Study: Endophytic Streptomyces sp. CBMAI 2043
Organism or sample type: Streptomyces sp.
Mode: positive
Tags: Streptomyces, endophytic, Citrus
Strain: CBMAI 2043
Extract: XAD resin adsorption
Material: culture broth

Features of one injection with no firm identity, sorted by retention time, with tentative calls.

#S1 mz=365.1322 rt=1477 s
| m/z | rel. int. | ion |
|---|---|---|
| 74.0969 | 12 |  |
| 101.0614 | 9 |  |
| 109.0731 | 7 |  |
| 155.0859 | 100 | C12H11+ |
| 191.1115 | 10 |  |
| 203.0540 | 11 |  |
| 324.3257 | 8 |  |
| 327.0782 | 8 |  |
| 347.3046 | 13 |  |
| 365.1358 | 32 | precursor |
ID: Best ion formula, uncertain: C20H22NaO5+.

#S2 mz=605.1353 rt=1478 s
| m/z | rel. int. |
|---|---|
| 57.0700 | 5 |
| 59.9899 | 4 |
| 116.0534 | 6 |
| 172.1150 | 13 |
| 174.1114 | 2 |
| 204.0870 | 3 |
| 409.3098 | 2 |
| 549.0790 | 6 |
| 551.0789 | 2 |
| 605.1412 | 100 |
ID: Precursor loses C4H8 to 549.0790. Small ions: 57.0700 C4H9+.

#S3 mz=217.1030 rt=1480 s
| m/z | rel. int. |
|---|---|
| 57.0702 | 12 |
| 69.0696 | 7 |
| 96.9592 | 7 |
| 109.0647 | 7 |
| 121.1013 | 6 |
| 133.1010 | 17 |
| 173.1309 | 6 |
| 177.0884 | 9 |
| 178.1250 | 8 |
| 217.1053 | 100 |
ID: Small ions: 133.1010 C10H13+, 57.0702 C4H9+.

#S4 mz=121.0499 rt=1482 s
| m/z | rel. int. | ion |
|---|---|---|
| 52.0169 | 3 |  |
| 67.0285 | 17 | C3H3N2+ (C2H2N2 lost) |
| 80.0518 | 2 |  |
| 82.0640 | 2 |  |
| 84.0818 | 2 |  |
| 94.0400 | 34 | C4H4N3+ (HCN lost) |
| 95.0392 | 3 |  |
| 97.0763 | 2 |  |
| 103.0564 | 1 |  |
| 121.0511 | 100 | precursor |
ID: [M+H]+ of C5H4N4; best candidate, uncertain: Purine, c1ncc2nc[nH]c2n1. This scan alone may not settle the call.
Chance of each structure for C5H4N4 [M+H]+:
- 0.52 Purine, c1ncc2nc[nH]c2n1
- 0.10 2,4,7,8-tetrazabicyclo[4.2.1]nona-1(8),2,4,6(9)-tetraene, C1=NC=Nc2cc1[nH]n2
- 0.03 2-(1H-azirin-2-yl)-1,3,5-triazine, C1=C(c2ncncn2)N1
- 0.35 not listed

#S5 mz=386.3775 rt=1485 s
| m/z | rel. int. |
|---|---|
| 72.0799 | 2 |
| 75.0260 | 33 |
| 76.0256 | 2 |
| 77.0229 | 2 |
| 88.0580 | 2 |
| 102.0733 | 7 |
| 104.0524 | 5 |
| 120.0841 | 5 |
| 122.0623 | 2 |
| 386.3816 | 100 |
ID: Small ions: 77.0229 C2H5O3+. Ranked ion formulas (unconfirmed): C24H52NS+, score 0.09.

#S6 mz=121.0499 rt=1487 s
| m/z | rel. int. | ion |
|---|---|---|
| 67.0290 | 11 | C3H3N2+ (C2H2N2 lost) |
| 68.0253 | 3 |  |
| 80.0490 | 3 |  |
| 82.0659 | 6 |  |
| 94.0403 | 25 | C4H4N3+ (HCN lost) |
| 95.0384 | 3 |  |
| 106.0655 | 3 |  |
| 107.0601 | 5 |  |
| 110.0816 | 2 |  |
| 121.0515 | 100 | precursor |
ID: [M+H]+ of C5H4N4; best candidate, uncertain: Purine, c1ncc2nc[nH]c2n1. This scan alone may not settle the call.
Chance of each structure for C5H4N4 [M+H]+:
- 0.66 Purine, c1ncc2nc[nH]c2n1
- 0.03 2,4,7,8-tetrazabicyclo[4.2.1]nona-1(8),2,4,6(9)-tetraene, C1=NC=Nc2cc1[nH]n2
- 0.31 not listed

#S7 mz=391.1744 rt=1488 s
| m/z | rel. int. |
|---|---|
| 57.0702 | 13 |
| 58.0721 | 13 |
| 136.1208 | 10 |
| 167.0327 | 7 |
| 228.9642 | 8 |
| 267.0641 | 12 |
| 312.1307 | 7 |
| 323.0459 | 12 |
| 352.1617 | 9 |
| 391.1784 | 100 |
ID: Small ions: 57.0702 C4H9+.

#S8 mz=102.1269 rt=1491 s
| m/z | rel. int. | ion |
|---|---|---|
| 58.0652 | 100 | C3H8N+ (C3H8 lost) |
| 59.0687 | 13 |  |
| 60.0433 | 4 |  |
| 61.0384 | 5 |  |
| 61.0478 | 2 |  |
| 72.0811 | 13 | C4H10N+ (C2H6 lost) |
| 74.0966 | 22 | C4H12N+ (C2H4 lost) |
| 75.1000 | 9 |  |
| 77.0380 | 5 |  |
| 102.1285 | 88 | precursor |
ID: Best ion formula, uncertain: C6H16N+. This spectrum alone may not be enough to confirm it.
Chance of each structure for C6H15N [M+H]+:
- 0.44 Triethylamine, CCN(CC)CC
- 0.56 not listed

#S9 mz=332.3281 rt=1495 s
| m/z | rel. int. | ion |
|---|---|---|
| 58.0649 | 44 | C3H8N+ |
| 59.0683 | 4 |  |
| 91.0546 | 75 | C7H7+ |
| 92.0572 | 10 |  |
| 119.0859 | 61 | C9H11+ |
| 120.0887 | 8 |  |
| 214.2467 | 5 |  |
| 240.2693 | 51 | C16H34N+ (C7H8 lost) |
| 241.2720 | 14 |  |
| 332.3321 | 100 | precursor |
ID: Best ion formula, uncertain: C23H42N+.
Chance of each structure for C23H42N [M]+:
- 0.27 dodecyl-[(4-ethylphenyl)methyl]-dimethylazanium, CCCCCCCCCCCC[N+](C)(C)Cc1ccc(CC)cc1
- 0.08 Benzyl-dimethyl-tetradecylammonium, CCCCCCCCCCCCCC[N+](C)(C)Cc1ccccc1
- 0.06 dodecyl-dimethyl-(1-phenylpropan-2-yl)azanium, CCCCCCCCCCCC[N+](C)(C)C(C)Cc1ccccc1
- 0.59 not listed

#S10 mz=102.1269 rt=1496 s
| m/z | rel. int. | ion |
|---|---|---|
| 58.0647 | 100 | C3H8N+ (C3H8 lost) |
| 60.0807 | 6 | C3H10N+ (C3H6 lost) |
| 61.0401 | 5 |  |
| 61.0491 | 3 |  |
| 64.0175 | 3 |  |
| 72.0812 | 29 | C4H10N+ (C2H6 lost) |
| 74.0964 | 34 | C4H12N+ (C2H4 lost) |
| 77.0381 | 4 |  |
| 79.0354 | 4 |  |
| 102.1283 | 63 | precursor |
ID: [M+H]+ of C6H15N; best candidate, uncertain: Triethylamine, CCN(CC)CC. Likely class: Organonitrogen compounds.
Chance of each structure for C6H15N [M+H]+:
- 0.63 Triethylamine, CCN(CC)CC
- 0.37 not listed

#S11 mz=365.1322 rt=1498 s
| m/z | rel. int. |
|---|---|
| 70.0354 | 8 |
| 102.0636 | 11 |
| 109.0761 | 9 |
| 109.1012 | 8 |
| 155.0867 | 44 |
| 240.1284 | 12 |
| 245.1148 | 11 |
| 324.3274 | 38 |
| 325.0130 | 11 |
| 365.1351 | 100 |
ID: Best ion formula, uncertain: C20H22NaO5+.

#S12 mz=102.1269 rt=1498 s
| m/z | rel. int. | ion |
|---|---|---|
| 55.0263 | 3 |  |
| 58.0649 | 83 | C3H8N+ (C3H8 lost) |
| 59.0693 | 3 |  |
| 60.0807 | 28 | C3H10N+ (C3H6 lost) |
| 61.0465 | 8 |  |
| 72.0811 | 10 | C4H10N+ (C2H6 lost) |
| 74.0965 | 63 | C4H12N+ (C2H4 lost) |
| 77.0406 | 6 |  |
| 87.0880 | 3 |  |
| 102.1285 | 100 | precursor |
ID: [M+H]+ of C6H15N; best candidate, uncertain: Triethylamine, CCN(CC)CC.
Chance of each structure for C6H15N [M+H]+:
- 0.63 Triethylamine, CCN(CC)CC
- 0.37 not listed

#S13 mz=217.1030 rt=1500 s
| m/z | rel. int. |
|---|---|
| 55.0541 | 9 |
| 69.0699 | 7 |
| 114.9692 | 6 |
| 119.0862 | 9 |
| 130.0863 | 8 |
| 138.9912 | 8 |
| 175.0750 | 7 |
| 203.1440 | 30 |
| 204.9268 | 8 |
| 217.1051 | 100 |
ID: Small ions: 55.0541 C4H7+.

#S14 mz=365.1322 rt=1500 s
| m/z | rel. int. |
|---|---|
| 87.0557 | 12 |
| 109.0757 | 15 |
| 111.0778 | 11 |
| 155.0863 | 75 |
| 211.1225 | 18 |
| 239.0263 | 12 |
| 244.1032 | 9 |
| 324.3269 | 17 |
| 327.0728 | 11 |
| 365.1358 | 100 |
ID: Best ion formula, uncertain: C20H22NaO5+.

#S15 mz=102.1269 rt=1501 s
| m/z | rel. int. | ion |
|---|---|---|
| 58.0648 | 100 | C3H8N+ (C3H8 lost) |
| 59.0670 | 6 |  |
| 60.0809 | 16 | C3H10N+ (C3H6 lost) |
| 61.0474 | 10 |  |
| 61.0816 | 3 |  |
| 65.0393 | 3 |  |
| 72.0819 | 15 |  |
| 74.0963 | 54 | C4H12N+ (C2H4 lost) |
| 77.0380 | 10 |  |
| 102.1284 | 100 | precursor |
ID: [M+H]+ of C6H15N; best candidate, uncertain: Triethylamine, CCN(CC)CC. Likely class: Organonitrogen compounds.
Chance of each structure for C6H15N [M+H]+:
- 0.63 Triethylamine, CCN(CC)CC
- 0.37 not listed

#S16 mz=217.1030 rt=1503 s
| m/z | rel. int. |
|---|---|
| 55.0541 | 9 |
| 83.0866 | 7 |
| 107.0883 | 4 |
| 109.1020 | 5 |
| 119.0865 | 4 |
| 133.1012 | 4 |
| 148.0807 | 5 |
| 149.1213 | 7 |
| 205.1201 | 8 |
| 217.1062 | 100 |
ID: Small ions: 133.1012 C10H13+, 109.1020 C8H13+, 55.0541 C4H7+.

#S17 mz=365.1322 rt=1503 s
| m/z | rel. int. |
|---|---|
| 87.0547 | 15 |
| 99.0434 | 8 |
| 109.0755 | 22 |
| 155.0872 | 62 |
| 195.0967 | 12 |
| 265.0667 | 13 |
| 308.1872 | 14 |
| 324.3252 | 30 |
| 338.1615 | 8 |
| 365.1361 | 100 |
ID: Small ions: 109.0755 C6H9N2+, 87.0547 C3H7N2O+.

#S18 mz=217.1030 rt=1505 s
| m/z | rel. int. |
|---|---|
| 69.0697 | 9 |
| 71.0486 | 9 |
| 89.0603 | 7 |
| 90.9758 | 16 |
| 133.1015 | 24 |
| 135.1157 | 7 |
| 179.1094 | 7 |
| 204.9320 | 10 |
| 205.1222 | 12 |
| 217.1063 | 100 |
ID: Small ions: 133.1015 C10H13+, 89.0603 C4H9O2+. Possible markers: 89.0603 (polyethylene glycol unit).

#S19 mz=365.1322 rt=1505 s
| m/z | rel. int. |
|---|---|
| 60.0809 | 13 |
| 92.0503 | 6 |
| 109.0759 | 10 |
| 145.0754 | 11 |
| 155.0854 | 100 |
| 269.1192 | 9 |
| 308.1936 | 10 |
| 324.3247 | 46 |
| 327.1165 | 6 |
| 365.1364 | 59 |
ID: Small ions: 155.0854 C12H11+, 145.0754 C9H9N2+, 109.0759 C6H9N2+, 92.0503 C6H6N+, 60.0809 C3H10N+.

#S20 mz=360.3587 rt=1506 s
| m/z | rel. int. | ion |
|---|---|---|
| 58.0645 | 7 | C3H8N+ |
| 90.9760 | 4 |  |
| 105.0326 | 2 |  |
| 119.0860 | 100 | C9H11+ |
| 120.0888 | 13 |  |
| 121.0914 | 2 |  |
| 163.0751 | 2 |  |
| 240.2689 | 17 | C16H34N+ |
| 241.2721 | 3 |  |
| 360.3622 | 12 | precursor |
ID: Tentatively (4-ethylphenyl)methyl-dimethyl-tetradecylazanium, CCCCCCCCCCCCCC[N+](C)(C)Cc1ccc(CC)cc1 or a related isomer (C25H46N, [M]+). Likely class: Benzene and substituted derivatives.
Chance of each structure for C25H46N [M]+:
- 0.60 (4-ethylphenyl)methyl-dimethyl-tetradecylazanium, CCCCCCCCCCCCCC[N+](C)(C)Cc1ccc(CC)cc1
- 0.40 not listed

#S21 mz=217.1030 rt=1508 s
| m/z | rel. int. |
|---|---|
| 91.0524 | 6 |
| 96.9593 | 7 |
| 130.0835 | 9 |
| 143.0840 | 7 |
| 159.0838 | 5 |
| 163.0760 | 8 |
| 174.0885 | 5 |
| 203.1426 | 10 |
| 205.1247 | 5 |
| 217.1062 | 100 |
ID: Not annotated.

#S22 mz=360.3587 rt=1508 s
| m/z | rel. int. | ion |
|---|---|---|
| 58.0654 | 2 |  |
| 90.9768 | 4 |  |
| 117.0695 | 2 |  |
| 119.0858 | 100 | C9H11+ |
| 120.0887 | 15 |  |
| 163.0760 | 2 |  |
| 240.2693 | 13 | C16H34N+ |
| 241.2710 | 4 |  |
| 242.2865 | 3 |  |
| 360.3624 | 13 | precursor |
ID: Tentatively (4-ethylphenyl)methyl-dimethyl-tetradecylazanium, CCCCCCCCCCCCCC[N+](C)(C)Cc1ccc(CC)cc1 or a related isomer (C25H46N, [M]+). Likely class: Benzene and substituted derivatives.
Chance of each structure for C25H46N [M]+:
- 0.60 (4-ethylphenyl)methyl-dimethyl-tetradecylazanium, CCCCCCCCCCCCCC[N+](C)(C)Cc1ccc(CC)cc1
- 0.40 not listed

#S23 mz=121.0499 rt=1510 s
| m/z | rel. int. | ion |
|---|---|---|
| 52.0169 | 3 |  |
| 67.0289 | 12 | C3H3N2+ (C2H2N2 lost) |
| 79.0286 | 2 |  |
| 82.0500 | 2 |  |
| 84.0790 | 2 |  |
| 94.0408 | 66 | C4H4N3+ (HCN lost) |
| 96.0394 | 6 |  |
| 105.0668 | 5 |  |
| 107.0740 | 3 |  |
| 121.0511 | 100 | precursor |
ID: [M+H]+ of C5H4N4; best candidate, uncertain: Purine, c1ncc2nc[nH]c2n1. This scan alone may not settle the call.
Chance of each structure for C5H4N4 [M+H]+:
- 0.66 Purine, c1ncc2nc[nH]c2n1
- 0.03 2,4,7,8-tetrazabicyclo[4.2.1]nona-1(8),2,4,6(9)-tetraene, C1=NC=Nc2cc1[nH]n2
- 0.31 not listed

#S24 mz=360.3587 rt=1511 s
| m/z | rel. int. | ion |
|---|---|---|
| 58.0643 | 3 |  |
| 119.0860 | 100 | C9H11+ |
| 120.0889 | 8 |  |
| 163.0761 | 9 |  |
| 240.2686 | 11 | C16H34N+ |
| 241.2748 | 8 |  |
| 321.1494 | 4 |  |
| 321.3154 | 5 |  |
| 322.3137 | 2 |  |
| 360.3629 | 16 | precursor |
ID: Composition C25H46N+; not identified further. This scan alone may not settle the call.

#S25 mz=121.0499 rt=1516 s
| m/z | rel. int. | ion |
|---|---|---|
| 51.0097 | 3 | C3HN+• |
| 52.0169 | 3 |  |
| 55.0541 | 2 |  |
| 67.0291 | 19 | C3H3N2+ (C2H2N2 lost) |
| 79.0542 | 4 |  |
| 80.0490 | 2 |  |
| 94.0400 | 34 | C4H4N3+ (HCN lost) |
| 95.0835 | 3 |  |
| 107.0714 | 2 |  |
| 121.0507 | 100 | precursor |
ID: [M+H]+ of C5H4N4; best candidate, uncertain: Purine, c1ncc2nc[nH]c2n1. This scan alone may not settle the call.
Chance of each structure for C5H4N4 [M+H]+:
- 0.52 Purine, c1ncc2nc[nH]c2n1
- 0.10 2,4,7,8-tetrazabicyclo[4.2.1]nona-1(8),2,4,6(9)-tetraene, C1=NC=Nc2cc1[nH]n2
- 0.03 2-(1H-azirin-2-yl)-1,3,5-triazine, C1=C(c2ncncn2)N1
- 0.35 not listed

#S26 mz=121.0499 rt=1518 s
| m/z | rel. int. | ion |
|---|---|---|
| 56.0565 | 1 |  |
| 67.0285 | 6 | C3H3N2+ (C2H2N2 lost) |
| 77.0408 | 2 |  |
| 80.0494 | 5 |  |
| 82.0643 | 2 |  |
| 83.0487 | 1 |  |
| 93.0552 | 3 |  |
| 94.0400 | 27 | C4H4N3+ (HCN lost) |
| 95.0430 | 1 |  |
| 121.0514 | 100 | precursor |
ID: [M+H]+ of C5H4N4; best candidate, uncertain: Purine, c1ncc2nc[nH]c2n1. This scan alone may not settle the call.
Chance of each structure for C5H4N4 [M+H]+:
- 0.52 Purine, c1ncc2nc[nH]c2n1
- 0.10 2,4,7,8-tetrazabicyclo[4.2.1]nona-1(8),2,4,6(9)-tetraene, C1=NC=Nc2cc1[nH]n2
- 0.03 2-(1H-azirin-2-yl)-1,3,5-triazine, C1=C(c2ncncn2)N1
- 0.35 not listed

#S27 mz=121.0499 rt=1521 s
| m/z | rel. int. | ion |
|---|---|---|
| 52.0169 | 2 |  |
| 55.0530 | 3 |  |
| 67.0284 | 9 | C3H3N2+ (C2H2N2 lost) |
| 79.0538 | 3 |  |
| 82.0656 | 3 |  |
| 94.0399 | 42 | C4H4N3+ (HCN lost) |
| 94.0651 | 2 |  |
| 105.0715 | 2 |  |
| 107.0725 | 3 |  |
| 121.0511 | 100 | precursor |
ID: Tentatively Purine, c1ncc2nc[nH]c2n1 or a related isomer (C5H4N4, [M+H]+).
Chance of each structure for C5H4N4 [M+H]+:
- 0.32 Purine, c1ncc2nc[nH]c2n1
- 0.11 2,4,7,8-tetrazabicyclo[4.2.1]nona-1(8),2,4,6(9)-tetraene, C1=NC=Nc2cc1[nH]n2
- 0.04 2-(1H-azirin-2-yl)-1,3,5-triazine, C1=C(c2ncncn2)N1
- 0.53 not listed

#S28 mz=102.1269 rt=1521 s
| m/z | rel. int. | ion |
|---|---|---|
| 58.0648 | 100 | C3H8N+ (C3H8 lost) |
| 59.0667 | 3 |  |
| 60.0811 | 8 | C3H10N+ (C3H6 lost) |
| 61.0483 | 7 |  |
| 72.0809 | 10 | C4H10N+ (C2H6 lost) |
| 74.0963 | 31 | C4H12N+ (C2H4 lost) |
| 77.0402 | 4 |  |
| 102.1281 | 80 | precursor |
ID: [M+H]+ of C6H15N; best candidate, uncertain: Triethylamine, CCN(CC)CC. Likely class: Organonitrogen compounds.
Chance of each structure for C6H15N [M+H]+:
- 0.63 Triethylamine, CCN(CC)CC
- 0.37 not listed

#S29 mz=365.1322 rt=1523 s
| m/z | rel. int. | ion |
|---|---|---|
| 85.0656 | 7 | C5H9O+ |
| 105.0309 | 10 | C5H6NaO+ |
| 155.0858 | 58 | C12H11+ |
| 158.0610 | 13 |  |
| 243.0998 | 14 | C13H16NaO3+ |
| 261.0941 | 9 |  |
| 324.3267 | 62 |  |
| 325.1411 | 9 |  |
| 327.1599 | 6 |  |
| 365.1346 | 100 | precursor |
ID: Best ion formula, uncertain: C20H22NaO5+.

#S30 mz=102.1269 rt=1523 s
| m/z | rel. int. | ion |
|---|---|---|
| 51.0223 | 6 |  |
| 58.0647 | 100 | C3H8N+ (C3H8 lost) |
| 59.0615 | 5 |  |
| 61.0464 | 3 |  |
| 72.0811 | 23 | C4H10N+ (C2H6 lost) |
| 74.0964 | 57 | C4H12N+ (C2H4 lost) |
| 77.0384 | 11 |  |
| 79.0533 | 3 |  |
| 102.1282 | 87 | precursor |
ID: [M+H]+ of C6H15N; best candidate, uncertain: Triethylamine, CCN(CC)CC. Likely class: Organonitrogen compounds.
Chance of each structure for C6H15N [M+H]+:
- 0.63 Triethylamine, CCN(CC)CC
- 0.37 not listed

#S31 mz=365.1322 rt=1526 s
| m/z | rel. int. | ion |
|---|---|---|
| 109.0751 | 9 |  |
| 153.1012 | 9 |  |
| 155.0856 | 100 | C12H11+ |
| 163.0734 | 9 | C8H12NaO2+ |
| 183.0793 | 15 |  |
| 208.1371 | 15 |  |
| 214.9638 | 8 |  |
| 243.0987 | 9 | C13H16NaO3+ |
| 324.3248 | 56 |  |
| 365.1343 | 67 | precursor |
ID: Best ion formula, uncertain: C20H22NaO5+. This scan alone may not settle the call.

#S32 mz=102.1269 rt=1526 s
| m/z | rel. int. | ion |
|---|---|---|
| 58.0647 | 100 | C3H8N+ (C3H8 lost) |
| 59.0716 | 4 |  |
| 60.0807 | 26 | C3H10N+ (C3H6 lost) |
| 61.0386 | 7 |  |
| 72.0805 | 11 | C4H10N+ (C2H6 lost) |
| 73.0864 | 6 |  |
| 74.0967 | 25 | C4H12N+ (C2H4 lost) |
| 75.1002 | 8 |  |
| 77.0400 | 10 |  |
| 102.1283 | 67 | precursor |
ID: [M+H]+ of C6H15N; best candidate, uncertain: Triethylamine, CCN(CC)CC. Likely class: Organonitrogen compounds.
Chance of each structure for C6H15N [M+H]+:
- 0.63 Triethylamine, CCN(CC)CC
- 0.37 not listed

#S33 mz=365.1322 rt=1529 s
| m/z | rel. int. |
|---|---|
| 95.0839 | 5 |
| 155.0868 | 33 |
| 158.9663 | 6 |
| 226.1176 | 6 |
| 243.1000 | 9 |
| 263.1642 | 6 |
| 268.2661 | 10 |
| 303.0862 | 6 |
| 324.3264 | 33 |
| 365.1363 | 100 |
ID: Best ion formula, uncertain: C20H22NaO5+.

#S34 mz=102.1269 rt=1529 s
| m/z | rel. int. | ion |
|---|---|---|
| 58.0649 | 100 | C3H8N+ (C3H8 lost) |
| 60.0808 | 4 | C3H10N+ (C3H6 lost) |
| 61.0466 | 2 |  |
| 72.0801 | 15 | C4H10N+ (C2H6 lost) |
| 74.0969 | 57 | C4H12N+ (C2H4 lost) |
| 75.0994 | 6 |  |
| 77.0380 | 7 |  |
| 79.0533 | 2 |  |
| 102.1284 | 43 | precursor |
ID: [M+H]+ of C6H15N; best candidate, uncertain: Triethylamine, CCN(CC)CC.
Chance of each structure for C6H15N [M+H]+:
- 0.63 Triethylamine, CCN(CC)CC
- 0.37 not listed
